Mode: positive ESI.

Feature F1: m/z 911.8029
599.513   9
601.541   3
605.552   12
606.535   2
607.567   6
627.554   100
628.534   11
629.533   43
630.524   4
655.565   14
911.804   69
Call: Ion C57H108NaO6+, likely [M+Na]+ of C57H108O6; structure open. Class: Glycerolipids. This scan alone may not settle the call. It comes off at 29.3 min.

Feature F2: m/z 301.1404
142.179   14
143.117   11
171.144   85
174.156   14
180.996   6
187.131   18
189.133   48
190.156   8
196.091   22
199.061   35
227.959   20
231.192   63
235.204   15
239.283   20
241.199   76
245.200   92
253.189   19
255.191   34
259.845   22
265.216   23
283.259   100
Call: Ion formula probably C16H22NaO4+. This scan alone may not settle the call. It comes off at 29.3 min.

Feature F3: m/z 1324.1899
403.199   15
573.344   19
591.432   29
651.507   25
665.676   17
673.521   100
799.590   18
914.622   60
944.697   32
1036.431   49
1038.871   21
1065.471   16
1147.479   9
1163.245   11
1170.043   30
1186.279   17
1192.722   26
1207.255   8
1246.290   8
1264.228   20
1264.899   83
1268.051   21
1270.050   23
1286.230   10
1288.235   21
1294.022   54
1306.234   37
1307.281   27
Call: Ion formula C90H156NaO4+; adduct and structure open. Another ion of the same compound would help confirm this. It comes off at 29.1 min.

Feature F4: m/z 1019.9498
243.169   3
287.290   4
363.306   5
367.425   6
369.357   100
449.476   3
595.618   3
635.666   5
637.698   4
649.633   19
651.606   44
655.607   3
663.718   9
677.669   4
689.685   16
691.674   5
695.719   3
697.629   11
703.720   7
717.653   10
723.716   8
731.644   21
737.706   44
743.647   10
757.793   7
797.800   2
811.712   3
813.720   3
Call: Ion formula probably C72H123O2+. This scan alone may not settle the call. Some main peaks are unassigned, so the spectrum may be mixed. It comes off at 29.1 min.

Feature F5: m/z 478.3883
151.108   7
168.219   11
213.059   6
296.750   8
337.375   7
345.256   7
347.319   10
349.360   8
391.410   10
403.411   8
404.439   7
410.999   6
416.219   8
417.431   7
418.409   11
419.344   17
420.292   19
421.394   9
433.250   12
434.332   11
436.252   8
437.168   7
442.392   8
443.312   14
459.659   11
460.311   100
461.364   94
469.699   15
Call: Ion formula probably C29H52NO4+. Some main peaks are unassigned, so the spectrum may be mixed. It comes off at 29.0 min.

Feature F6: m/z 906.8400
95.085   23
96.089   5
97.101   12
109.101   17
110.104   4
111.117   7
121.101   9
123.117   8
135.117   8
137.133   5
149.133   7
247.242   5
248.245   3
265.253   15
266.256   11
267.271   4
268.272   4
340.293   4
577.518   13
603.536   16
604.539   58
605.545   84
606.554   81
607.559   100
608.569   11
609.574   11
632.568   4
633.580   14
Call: Ion formula probably C57H110NO6+. The selected precursor is its M+2 isotope peak. It comes off at 28.8 min.

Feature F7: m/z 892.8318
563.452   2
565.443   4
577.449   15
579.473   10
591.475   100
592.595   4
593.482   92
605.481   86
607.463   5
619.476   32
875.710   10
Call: Ion formula probably C56H110NO6+. This scan alone may not settle the call. Some main peaks are unassigned, so the spectrum may be mixed. It comes off at 28.9 min.

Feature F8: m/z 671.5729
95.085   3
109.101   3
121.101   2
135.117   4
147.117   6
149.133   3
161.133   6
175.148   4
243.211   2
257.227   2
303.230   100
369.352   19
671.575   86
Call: A weak lead: CE 18:2, C45H76O2, [M+Na]+. It comes off at 28.9 min.

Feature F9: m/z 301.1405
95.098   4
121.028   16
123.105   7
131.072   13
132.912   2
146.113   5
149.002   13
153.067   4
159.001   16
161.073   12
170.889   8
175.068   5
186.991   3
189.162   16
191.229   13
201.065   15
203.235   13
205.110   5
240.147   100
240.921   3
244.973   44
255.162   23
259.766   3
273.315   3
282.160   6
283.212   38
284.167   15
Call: Ion formula probably C16H22NaO4+. This scan alone may not settle the call. It comes off at 28.9 min.

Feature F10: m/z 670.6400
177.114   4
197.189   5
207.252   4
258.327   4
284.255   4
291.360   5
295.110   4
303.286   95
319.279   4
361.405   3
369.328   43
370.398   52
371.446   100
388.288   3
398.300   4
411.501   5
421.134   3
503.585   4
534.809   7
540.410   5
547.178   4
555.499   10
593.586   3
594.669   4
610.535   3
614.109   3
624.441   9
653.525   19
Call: Ion formula probably C45H82NO2+. The selected precursor is its M+2 isotope peak. It comes off at 29.1 min.

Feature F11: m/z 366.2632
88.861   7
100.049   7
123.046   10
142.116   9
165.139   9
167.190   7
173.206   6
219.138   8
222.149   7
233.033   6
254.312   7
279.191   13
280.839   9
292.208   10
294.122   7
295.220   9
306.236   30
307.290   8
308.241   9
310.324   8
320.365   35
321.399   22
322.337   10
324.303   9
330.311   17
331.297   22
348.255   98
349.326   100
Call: Ion formula probably C21H36NO4+. Some main peaks are unassigned, so the spectrum may be mixed. It comes off at 29.0 min.

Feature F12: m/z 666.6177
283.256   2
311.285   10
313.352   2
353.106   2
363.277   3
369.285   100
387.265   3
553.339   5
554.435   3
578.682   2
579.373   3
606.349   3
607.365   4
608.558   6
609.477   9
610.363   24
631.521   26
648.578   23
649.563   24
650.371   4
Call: Ion formula probably C45H80NO2+. This scan alone may not settle the call. Some main peaks are unassigned, so the spectrum may be mixed. It comes off at 29.4 min.

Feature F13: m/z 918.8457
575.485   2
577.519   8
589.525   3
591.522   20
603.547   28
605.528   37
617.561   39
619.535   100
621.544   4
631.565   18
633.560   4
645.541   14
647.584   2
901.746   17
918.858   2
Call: Ion formula C58H112NO6+; adduct and structure open. It comes off at 28.9 min.

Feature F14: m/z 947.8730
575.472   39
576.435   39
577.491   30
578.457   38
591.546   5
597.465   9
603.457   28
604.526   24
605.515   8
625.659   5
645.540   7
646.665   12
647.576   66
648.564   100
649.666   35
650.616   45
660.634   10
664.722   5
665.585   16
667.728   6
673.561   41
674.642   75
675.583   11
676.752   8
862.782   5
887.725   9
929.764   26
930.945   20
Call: Ion formula probably C59H115N2O6+. This scan alone may not settle the call. It comes off at 29.3 min.

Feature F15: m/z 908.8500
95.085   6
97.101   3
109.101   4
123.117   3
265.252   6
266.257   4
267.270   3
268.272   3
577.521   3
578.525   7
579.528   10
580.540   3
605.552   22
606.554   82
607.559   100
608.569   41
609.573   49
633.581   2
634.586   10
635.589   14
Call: Ion formula probably C57H112NO6+. The selected precursor is its M+2 isotope peak. It comes off at 29.3 min.

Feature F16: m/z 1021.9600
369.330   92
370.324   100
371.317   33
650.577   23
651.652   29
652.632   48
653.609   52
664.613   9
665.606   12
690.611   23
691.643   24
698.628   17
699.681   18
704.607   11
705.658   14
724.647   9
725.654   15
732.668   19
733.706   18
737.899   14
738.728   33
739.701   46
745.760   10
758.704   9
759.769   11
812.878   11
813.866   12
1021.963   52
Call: Ion formula probably C72H123O2+. The selected precursor is its M+2 isotope peak. It comes off at 29.2 min.

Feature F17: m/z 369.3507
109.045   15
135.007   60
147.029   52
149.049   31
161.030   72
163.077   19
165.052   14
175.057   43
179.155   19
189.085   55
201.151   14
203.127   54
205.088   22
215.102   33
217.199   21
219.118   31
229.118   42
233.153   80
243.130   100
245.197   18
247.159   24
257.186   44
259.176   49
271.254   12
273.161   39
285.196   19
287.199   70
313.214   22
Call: Ion formula C27H45+; adduct and structure open. This scan alone may not settle the call. Some main peaks are unassigned, so the spectrum may be mixed. It comes off at 29.5 min.

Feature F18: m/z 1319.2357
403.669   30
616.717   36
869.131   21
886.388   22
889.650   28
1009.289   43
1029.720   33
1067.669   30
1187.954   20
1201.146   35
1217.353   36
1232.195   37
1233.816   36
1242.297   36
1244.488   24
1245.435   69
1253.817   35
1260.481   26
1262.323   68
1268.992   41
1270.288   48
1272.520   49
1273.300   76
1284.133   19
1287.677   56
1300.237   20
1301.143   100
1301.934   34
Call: Ion formula C90H160NO4+; adduct and structure open. Another ion of the same compound would help confirm this. Some main peaks are unassigned, so the spectrum may be mixed. It comes off at 29.2 min.

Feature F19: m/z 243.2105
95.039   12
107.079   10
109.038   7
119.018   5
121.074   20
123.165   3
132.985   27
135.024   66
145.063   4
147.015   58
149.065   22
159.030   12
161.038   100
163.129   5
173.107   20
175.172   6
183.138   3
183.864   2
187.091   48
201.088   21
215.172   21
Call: Ion formula C18H27+; adduct and structure open. This scan alone may not settle the call. Some main peaks are unassigned, so the spectrum may be mixed. It comes off at 29.1 min.

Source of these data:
Acquired on: LTQ Velos ETD
Study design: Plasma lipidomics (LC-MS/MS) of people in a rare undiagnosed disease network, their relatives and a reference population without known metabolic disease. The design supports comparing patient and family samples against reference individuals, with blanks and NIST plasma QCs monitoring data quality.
Method: LC-MS/MS lipidomics positive mode
Run type: pooled QC
Dataset: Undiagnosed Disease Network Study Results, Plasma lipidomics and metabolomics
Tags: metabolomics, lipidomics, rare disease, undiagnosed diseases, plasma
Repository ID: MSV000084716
